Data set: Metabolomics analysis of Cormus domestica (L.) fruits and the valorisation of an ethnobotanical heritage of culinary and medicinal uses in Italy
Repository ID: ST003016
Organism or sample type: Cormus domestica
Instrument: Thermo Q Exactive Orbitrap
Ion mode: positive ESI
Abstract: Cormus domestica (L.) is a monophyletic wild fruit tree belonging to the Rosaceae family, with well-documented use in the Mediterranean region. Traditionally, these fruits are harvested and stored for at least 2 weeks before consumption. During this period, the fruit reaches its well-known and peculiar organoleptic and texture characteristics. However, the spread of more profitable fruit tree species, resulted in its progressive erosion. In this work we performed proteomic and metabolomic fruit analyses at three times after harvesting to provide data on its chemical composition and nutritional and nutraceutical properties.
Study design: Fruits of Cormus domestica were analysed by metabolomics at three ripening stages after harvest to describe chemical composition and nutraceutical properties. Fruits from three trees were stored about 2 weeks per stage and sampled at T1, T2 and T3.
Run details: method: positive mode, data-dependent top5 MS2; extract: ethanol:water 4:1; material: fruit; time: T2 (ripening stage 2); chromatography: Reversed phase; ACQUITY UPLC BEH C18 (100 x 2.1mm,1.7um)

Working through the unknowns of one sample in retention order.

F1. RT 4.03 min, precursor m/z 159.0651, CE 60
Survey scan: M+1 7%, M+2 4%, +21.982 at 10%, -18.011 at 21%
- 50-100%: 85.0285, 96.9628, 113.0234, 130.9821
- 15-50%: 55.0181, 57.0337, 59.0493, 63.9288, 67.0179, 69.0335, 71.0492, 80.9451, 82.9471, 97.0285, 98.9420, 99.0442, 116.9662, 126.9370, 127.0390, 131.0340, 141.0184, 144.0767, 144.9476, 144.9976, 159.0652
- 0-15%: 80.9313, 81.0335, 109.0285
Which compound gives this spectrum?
Best ion formula, uncertain: C7H11O4+.

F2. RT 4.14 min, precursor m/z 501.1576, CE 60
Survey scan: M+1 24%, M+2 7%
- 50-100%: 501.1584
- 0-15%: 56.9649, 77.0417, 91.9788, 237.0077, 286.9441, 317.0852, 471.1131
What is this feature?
Best ion formula, uncertain: C20H30NaO13+.

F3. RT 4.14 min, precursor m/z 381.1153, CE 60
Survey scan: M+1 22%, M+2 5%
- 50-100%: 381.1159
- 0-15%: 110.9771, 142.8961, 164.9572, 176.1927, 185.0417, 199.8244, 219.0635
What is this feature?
Best ion formula, uncertain: C16H22NaO9+. Confidence 0.79.
Possible structures for C16H22O9 [M+Na]+ (probability): COc1cc(CCC(=O)O)ccc1OC1OC(CO)C(O)C(O)C1O, p=9%; sweroside, C=CC1C(OC2OC(CO)C(O)C(O)C2O)OC=C2C(=O)OCCC21, p=4%; not listed, p=87%
Peak formulas, by exact mass: 185.0417 = C6H10NaO5+; 219.0635 = C10H12NaO4+; 381.1159 = C16H22NaO9+ precursor
